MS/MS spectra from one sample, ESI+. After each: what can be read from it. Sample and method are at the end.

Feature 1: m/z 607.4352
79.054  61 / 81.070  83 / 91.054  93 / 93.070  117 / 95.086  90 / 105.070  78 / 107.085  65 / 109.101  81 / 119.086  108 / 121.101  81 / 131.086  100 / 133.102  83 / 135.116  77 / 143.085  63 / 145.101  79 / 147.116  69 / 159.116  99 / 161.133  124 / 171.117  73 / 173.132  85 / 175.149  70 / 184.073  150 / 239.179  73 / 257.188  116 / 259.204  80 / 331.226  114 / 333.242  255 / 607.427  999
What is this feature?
Fragments with one fitting formula: 173.132 C13H17+, 171.117 C13H15+, 161.133 C12H17+, 159.116 C12H15+, 145.101 C11H13+, 143.085 C11H11+, 133.102 C10H13+, 131.086 C10H11+, 121.101 C9H13+, 119.086 C9H11+, 109.101 C8H13+, 107.085 C8H11+, 105.070 C8H9+, 95.086 C7H11+, 93.070 C7H9+, 91.054 C7H7+, 81.070 C6H9+, 79.054 C6H7+. Possible markers: 91.054 (benzyl or tropylium). No formula scored well. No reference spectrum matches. RT 1006 s.

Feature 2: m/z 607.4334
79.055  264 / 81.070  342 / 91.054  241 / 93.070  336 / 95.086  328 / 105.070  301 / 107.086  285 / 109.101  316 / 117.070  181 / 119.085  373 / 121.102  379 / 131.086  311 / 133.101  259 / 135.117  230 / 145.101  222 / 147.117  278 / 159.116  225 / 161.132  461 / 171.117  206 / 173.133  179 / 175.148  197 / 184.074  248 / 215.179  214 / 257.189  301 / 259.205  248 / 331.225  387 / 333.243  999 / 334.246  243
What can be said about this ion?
Best ion formula, uncertain: C39H59O5+. RT 1007 s.
Peak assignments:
  333.243 C21H33O3+
  259.205 C18H27O+
  215.179 C16H23+
  175.148 C13H19+
  173.133 C13H17+
  171.117 C13H15+
  161.132 C12H17+
  147.117 C11H15+
  145.101 C11H13+
  135.117 C10H15+
  133.101 C10H13+
  131.086 C10H11+
  121.102 C9H13+
  119.085 C9H11+
  117.070 C9H9+
  109.101 C8H13+
  107.086 C8H11+
  105.070 C8H9+
  95.086 C7H11+
  93.070 C7H9+
  91.054 C7H7+
  81.070 C6H9+
  79.055 C6H7+

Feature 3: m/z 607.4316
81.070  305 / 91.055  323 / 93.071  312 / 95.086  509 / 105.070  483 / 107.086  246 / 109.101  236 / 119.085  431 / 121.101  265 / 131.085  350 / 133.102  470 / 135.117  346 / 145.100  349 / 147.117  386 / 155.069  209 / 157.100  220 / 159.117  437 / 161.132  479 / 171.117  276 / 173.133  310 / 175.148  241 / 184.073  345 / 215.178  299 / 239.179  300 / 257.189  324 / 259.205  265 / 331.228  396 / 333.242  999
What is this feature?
Candidate ion formulas, none certain: C32H64O8P+ (score 0.58, explains 95%); C34H59N2O7+ (score 0.23, explains 95%). Top candidate: [M+H]+ of C32H63O8P. Under C32H64O8P+: fragment formulas: 333.242 C21H33O3+, 331.228 C21H31O3+, 259.205 C18H27O+, 257.189 C18H25O+, 239.179 C18H23+, 215.178 C16H23+, 175.148 C13H19+, 173.133 C13H17+, 171.117 C13H15+, 161.132 C12H17+, 159.117 C12H15+, 155.069 C8H11O3+, 147.117 C11H15+, 145.100 C11H13+, 135.117 C10H15+, 133.102 C10H13+, 131.085 C10H11+, 121.101 C9H13+, 119.085 C9H11+, 109.101 C8H13+, 107.086 C8H11+, 105.070 C8H9+, 95.086 C7H11+, 93.071 C7H9+, 91.055 C7H7+, 81.070 C6H9+. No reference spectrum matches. RT 1008 s.

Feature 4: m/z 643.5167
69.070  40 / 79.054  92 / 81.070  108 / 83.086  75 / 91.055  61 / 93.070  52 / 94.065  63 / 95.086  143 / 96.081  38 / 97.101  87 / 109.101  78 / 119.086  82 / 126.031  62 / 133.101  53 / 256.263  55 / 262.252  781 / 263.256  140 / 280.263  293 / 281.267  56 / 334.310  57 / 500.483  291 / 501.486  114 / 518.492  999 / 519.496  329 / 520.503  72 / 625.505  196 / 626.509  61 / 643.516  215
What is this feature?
Best ion formula, uncertain: C36H72N2O5P+. (p = 0.73). RT 1013 s.
Ranked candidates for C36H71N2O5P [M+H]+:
  CCCCCCCCCC=CCCC=CC(O)C(COP(=O)(O)CCN)NC(=O)CCCCCCCCCCCCCCC 57%
  none of these 43%
Peak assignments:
  643.516 precursor
  625.505 C36H70N2O4P+ (loss of H2O)
  518.492 C34H64NO2+
  500.483 C34H62NO+
  334.310 C22H40NO+
  280.263 C18H34NO+
  262.252 C18H32N+
  256.263 C16H34NO+
  133.101 C10H13+
  126.031 C2H9NO3P+
  119.086 C9H11+
  109.101 C8H13+
  97.101 C7H13+
  95.086 C7H11+
  94.065 C6H8N+
  93.070 C7H9+
  91.055 C7H7+
  83.086 C6H11+
  81.070 C6H9+
  79.054 C6H7+

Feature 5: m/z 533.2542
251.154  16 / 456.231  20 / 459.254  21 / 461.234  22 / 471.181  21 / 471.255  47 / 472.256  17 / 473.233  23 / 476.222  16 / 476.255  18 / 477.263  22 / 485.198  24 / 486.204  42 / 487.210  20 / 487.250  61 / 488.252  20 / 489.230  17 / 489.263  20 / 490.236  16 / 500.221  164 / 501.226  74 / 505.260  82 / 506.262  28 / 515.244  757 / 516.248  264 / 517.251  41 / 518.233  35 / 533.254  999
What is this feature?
Likely formula C33H32N4O3 ([M+H]+, ion C33H33N4O3+). Likely class: Tetrapyrroles and derivatives. (p = 0.77). RT 1014 s.
Peak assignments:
  533.254 precursor
  515.244 C33H31N4O2+ (loss of H2O)
  505.260 C32H33N4O2+ (loss of CO)
  500.221 C32H28N4O2+•
  487.250 C32H31N4O+ (loss of CH2O2)
  471.255 C32H31N4+ (loss of CH2O3)

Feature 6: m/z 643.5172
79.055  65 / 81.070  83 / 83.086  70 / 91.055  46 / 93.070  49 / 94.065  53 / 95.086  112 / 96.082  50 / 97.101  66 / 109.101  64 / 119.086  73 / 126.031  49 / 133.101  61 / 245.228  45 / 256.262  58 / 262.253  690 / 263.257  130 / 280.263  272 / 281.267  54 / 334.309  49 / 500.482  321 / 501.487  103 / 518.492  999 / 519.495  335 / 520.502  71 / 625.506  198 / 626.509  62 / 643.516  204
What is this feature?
Likely formula C36H71N2O5P ([M+H]+, ion C36H72N2O5P+). (p = 0.70). RT 1014 s.
Ranked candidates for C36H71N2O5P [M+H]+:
  CCCCCCCCCC=CCCC=CC(O)C(COP(=O)(O)CCN)NC(=O)CCCCCCCCCCCCCCC 57%
  none of these 43%
Peak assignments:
  643.516 precursor
  625.506 C36H70N2O4P+ (loss of H2O)
  518.492 C34H64NO2+
  500.482 C34H62NO+
  334.309 C22H40NO+
  280.263 C18H34NO+
  262.253 C18H32N+
  256.262 C16H34NO+
  245.228 C18H29+
  133.101 C10H13+
  126.031 C2H9NO3P+
  119.086 C9H11+
  109.101 C8H13+
  97.101 C7H13+
  95.086 C7H11+
  94.065 C6H8N+
  93.070 C7H9+
  91.055 C7H7+
  83.086 C6H11+
  81.070 C6H9+
  79.055 C6H7+

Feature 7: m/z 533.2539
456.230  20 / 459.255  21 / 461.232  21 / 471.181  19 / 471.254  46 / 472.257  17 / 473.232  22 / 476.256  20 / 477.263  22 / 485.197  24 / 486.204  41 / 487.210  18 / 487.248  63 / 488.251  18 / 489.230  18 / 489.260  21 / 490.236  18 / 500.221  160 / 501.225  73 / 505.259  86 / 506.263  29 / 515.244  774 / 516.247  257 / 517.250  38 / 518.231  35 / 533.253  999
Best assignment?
Likely formula C33H32N4O3 ([M+H]+, ion C33H33N4O3+). Likely class: Tetrapyrroles and derivatives. (p = 0.77). RT 1015 s.
Peak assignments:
  533.253 precursor
  515.244 C33H31N4O2+ (loss of H2O)
  505.259 C32H33N4O2+ (loss of CO)
  500.221 C32H28N4O2+•
  487.248 C32H31N4O+ (loss of CH2O2)
  471.254 C32H31N4+ (loss of CH2O3)

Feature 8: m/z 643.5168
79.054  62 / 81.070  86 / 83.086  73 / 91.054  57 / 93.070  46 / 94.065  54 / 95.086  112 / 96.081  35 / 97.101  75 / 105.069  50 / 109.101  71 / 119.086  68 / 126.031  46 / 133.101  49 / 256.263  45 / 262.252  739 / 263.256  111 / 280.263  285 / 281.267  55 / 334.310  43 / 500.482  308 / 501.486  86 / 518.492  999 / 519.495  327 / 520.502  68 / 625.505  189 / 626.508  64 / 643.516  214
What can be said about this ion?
Likely formula C36H71N2O5P ([M+H]+, ion C36H72N2O5P+). (p = 0.70). RT 1015 s.
Ranked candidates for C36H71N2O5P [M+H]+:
  CCCCCCCCCC=CCCC=CC(O)C(COP(=O)(O)CCN)NC(=O)CCCCCCCCCCCCCCC 57%
  none of these 43%
Peak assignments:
  643.516 precursor
  625.505 C36H70N2O4P+ (loss of H2O)
  518.492 C34H64NO2+
  500.482 C34H62NO+
  334.310 C22H40NO+
  280.263 C18H34NO+
  262.252 C18H32N+
  256.263 C16H34NO+
  133.101 C10H13+
  126.031 C2H9NO3P+
  119.086 C9H11+
  109.101 C8H13+
  105.069 C8H9+
  97.101 C7H13+
  95.086 C7H11+
  94.065 C6H8N+
  93.070 C7H9+
  91.054 C7H7+
  83.086 C6H11+
  81.070 C6H9+
  79.054 C6H7+

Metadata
Species: Orbicella faveolata
Instrument: impact II
Preparation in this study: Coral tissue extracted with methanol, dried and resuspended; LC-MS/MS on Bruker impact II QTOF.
This injection: health: SCTLD present; setting: Sand; treatment: amoxicillin; material: coral tissue extract; time: Winter
Title: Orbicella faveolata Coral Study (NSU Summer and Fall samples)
